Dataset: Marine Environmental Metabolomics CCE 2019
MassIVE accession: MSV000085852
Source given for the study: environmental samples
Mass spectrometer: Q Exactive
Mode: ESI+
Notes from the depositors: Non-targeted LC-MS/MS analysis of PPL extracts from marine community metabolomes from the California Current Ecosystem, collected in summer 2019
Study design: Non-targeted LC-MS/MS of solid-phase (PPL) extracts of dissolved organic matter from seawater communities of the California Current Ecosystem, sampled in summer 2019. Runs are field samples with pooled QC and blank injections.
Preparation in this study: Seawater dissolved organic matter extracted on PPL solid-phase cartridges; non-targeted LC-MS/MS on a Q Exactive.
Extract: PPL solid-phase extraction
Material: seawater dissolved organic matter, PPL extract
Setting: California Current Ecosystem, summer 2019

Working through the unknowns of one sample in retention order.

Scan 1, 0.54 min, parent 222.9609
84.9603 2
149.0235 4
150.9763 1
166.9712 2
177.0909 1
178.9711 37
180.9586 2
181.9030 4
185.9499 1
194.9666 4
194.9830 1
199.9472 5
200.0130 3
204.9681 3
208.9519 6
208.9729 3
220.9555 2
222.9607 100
Likely inorganic or metal-containing ion. Confidence 0.80.

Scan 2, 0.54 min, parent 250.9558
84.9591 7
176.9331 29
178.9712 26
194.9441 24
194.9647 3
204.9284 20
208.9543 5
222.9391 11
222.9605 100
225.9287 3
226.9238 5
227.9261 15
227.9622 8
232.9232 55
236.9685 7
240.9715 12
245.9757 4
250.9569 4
Likely inorganic or metal-containing ion. Confidence 0.80.

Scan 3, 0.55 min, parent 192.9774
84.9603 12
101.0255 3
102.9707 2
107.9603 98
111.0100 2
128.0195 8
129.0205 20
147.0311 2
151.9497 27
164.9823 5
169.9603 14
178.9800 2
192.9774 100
Reads as calcium adduct ion (CaC3H4N3O3Na+). Confidence 0.76.

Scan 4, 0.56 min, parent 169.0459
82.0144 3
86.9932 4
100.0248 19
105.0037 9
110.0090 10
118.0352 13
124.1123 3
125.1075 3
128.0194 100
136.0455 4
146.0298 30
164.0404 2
Reads as magnesium adduct ion (MgC5H9N2O3+). Confidence 0.93.

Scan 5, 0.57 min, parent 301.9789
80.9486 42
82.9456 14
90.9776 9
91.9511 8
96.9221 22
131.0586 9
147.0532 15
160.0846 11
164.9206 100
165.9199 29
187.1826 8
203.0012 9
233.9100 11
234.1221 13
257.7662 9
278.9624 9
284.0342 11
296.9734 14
Likely inorganic or metal-containing ion. Confidence 0.65.

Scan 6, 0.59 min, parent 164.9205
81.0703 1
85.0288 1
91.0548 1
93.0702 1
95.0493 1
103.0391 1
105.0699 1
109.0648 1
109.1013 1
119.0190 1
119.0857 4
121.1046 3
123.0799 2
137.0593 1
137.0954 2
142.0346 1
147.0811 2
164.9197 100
Not annotated.

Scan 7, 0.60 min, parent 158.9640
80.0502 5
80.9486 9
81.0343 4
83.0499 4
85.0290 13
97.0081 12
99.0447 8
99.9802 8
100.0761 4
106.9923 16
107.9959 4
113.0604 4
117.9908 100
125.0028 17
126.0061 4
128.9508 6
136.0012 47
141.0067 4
Likely inorganic or metal-containing ion. This scan alone may not settle the call. Confidence 0.78.

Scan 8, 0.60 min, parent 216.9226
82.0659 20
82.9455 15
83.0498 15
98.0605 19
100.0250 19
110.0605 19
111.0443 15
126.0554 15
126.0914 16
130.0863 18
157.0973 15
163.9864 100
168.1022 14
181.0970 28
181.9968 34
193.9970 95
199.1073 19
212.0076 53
Likely inorganic or metal-containing ion. This scan alone may not settle the call. Confidence 0.78.
